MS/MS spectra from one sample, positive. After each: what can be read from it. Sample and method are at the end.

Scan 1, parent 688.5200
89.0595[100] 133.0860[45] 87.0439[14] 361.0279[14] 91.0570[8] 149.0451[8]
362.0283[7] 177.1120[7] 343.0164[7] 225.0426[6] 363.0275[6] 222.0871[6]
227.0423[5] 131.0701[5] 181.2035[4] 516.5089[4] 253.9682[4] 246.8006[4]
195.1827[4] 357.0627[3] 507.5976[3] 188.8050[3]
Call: Tentatively CCCCCCCCCCCCOCCOCCOCCOCCOCCOCCOCCOCCOCCOCCOCCO or a related isomer (C34H70O12, [M+NH4]+). Likely class: Organooxygen compounds. tR 1018 s.
Annotated peaks: m/z 87.0439 C4H7O2+ | m/z 89.0595 C4H9O2+ | m/z 131.0701 C6H11O3+ | m/z 133.0860 C6H13O3+ | m/z 149.0451 C5H9O5+ | m/z 177.1120 C8H17O4+
Possible structures for C34H70O12 [M+NH4]+ (probability): 49% CCCCCCCCCCCCOCCOCCOCCOCCOCCOCCOCCOCCOCCOCCOCCO | 51% other

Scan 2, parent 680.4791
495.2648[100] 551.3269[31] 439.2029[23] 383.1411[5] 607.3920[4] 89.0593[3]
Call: Tentatively Tris(2,4-di-tert-butylphenyl)phosphate, CC(C)(C)c1ccc(OP(=O)(Oc2ccc(C(C)(C)C)cc2C(C)(C)C)Oc2ccc(C(C)(C)C)cc2C(C)(C)C)c(C(C)(C)C)c1 or a related isomer (C42H63O4P, [M+NH4]+). tR 1018 s.
Annotated peaks: m/z 383.1411 C22H24O4P+ | m/z 439.2029 C26H32O4P+ | m/z 495.2648 C30H40O4P+ | m/z 551.3269 C34H48O4P+
Possible structures for C42H63O4P [M+NH4]+ (probability): 46% Tris(2,4-di-tert-butylphenyl)phosphate, CC(C)(C)c1ccc(OP(=O)(Oc2ccc(C(C)(C)C)cc2C(C)(C)C)Oc2ccc(C(C)(C)C)cc2C(C)(C)C)c(C(C)(C)C)c1 | 3% tris(3,5-ditert-butylphenyl) phosphate, CC(C)(C)c1cc(OP(=O)(Oc2cc(C(C)(C)C)cc(C(C)(C)C)c2)Oc2cc(C(C)(C)C)cc(C(C)(C)C)c2)cc(C(C)(C)C)c1 | 51% other

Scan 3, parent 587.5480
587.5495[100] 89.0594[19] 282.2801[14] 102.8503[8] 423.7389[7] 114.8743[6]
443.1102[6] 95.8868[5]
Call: Composition C36H72N2NaO2+; not identified further. This ion alone may not settle the call. tR 1018 s.

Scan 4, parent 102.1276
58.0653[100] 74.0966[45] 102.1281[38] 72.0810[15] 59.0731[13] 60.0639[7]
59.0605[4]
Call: [M+H]+ of C6H15N, probably Triethylamine, CCN(CC)CC. Likely class: Organonitrogen compounds. tR 1019 s.
Annotated peaks: m/z 58.0653 C3H8N+ loss of C3H8 | m/z 72.0810 C4H10N+ loss of C2H6 | m/z 74.0966 C4H12N+ loss of C2H4 | m/z 102.1281 C6H16N+ precursor
Possible structures for C6H15N [M+H]+ (probability): 81% Triethylamine, CCN(CC)CC | 19% other

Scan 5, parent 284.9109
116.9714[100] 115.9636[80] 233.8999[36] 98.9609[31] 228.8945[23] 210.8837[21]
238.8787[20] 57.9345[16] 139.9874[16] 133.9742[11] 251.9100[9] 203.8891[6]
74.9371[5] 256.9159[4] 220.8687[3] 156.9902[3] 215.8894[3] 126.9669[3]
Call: Likely inorganic or metal-containing ion. tR 1021 s.

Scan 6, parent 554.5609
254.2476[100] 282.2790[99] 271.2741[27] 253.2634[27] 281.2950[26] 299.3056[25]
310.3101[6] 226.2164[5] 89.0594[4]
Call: Tentative formulas, best first: C34H72N3O2+, score 0.16. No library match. tR 1022 s.

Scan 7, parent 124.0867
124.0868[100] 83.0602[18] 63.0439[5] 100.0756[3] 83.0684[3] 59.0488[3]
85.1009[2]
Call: Ion formula probably C6H10N3+. tR 1022 s.
Annotated peaks: m/z 83.0602 C4H7N2+ loss of C2H3N | m/z 124.0868 C6H10N3+ precursor

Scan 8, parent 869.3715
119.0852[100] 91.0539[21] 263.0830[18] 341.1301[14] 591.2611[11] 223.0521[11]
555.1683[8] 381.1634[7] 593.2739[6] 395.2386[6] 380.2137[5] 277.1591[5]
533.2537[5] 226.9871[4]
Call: Likely formula C53H58O7P2 ([M+H]+, ion C53H59O7P2+). tR 1022 s.
Annotated peaks: m/z 91.0539 C7H7+ | m/z 119.0852 C9H11+ | m/z 223.0521 C11H12O3P+ | m/z 263.0830 C14H16O3P+ | m/z 277.1591 C20H21O+ | m/z 341.1301 C20H22O3P+ | m/z 381.1634 C30H21+ | m/z 555.1683 C29H33O7P2+ | m/z 591.2611 C31H45O7P2+
Possible structures for C53H58O7P2 [M+H]+ (probability): 15% CC(C)(c1ccccc1)c1ccc(OP2OCC3(CO2)COP(=O)(Oc2ccc(C(C)(C)c4ccccc4)cc2C(C)(C)c2ccccc2)OC3)c(C(C)(C)c2ccccc2)c1 (in silico) | 85% other

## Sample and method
Source: Piper
Mass spectrometer: Orbitrap ID-X
Preparation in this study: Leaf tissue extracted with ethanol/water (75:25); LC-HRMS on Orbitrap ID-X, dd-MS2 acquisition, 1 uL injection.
Extract: ethanol/water 75:25
Method: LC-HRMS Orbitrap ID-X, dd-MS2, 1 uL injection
Material: leaf
Dataset: Piper Plants LC-HRMS Screening
Keywords: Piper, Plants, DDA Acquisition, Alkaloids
